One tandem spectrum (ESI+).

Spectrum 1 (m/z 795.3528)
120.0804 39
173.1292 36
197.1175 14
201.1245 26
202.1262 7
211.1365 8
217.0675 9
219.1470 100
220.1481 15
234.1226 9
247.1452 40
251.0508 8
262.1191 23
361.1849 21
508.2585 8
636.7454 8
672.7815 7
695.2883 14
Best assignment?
Small ions: 120.0804 C8H10N+. No formula scored well. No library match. RT = 216 s

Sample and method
Organism or sample type: Mus musculus
Acquired on: impact
Method: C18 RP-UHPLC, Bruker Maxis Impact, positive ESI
Extract: methanol-water (1:1)
Health: healthy
Material: caecum tissue
Project: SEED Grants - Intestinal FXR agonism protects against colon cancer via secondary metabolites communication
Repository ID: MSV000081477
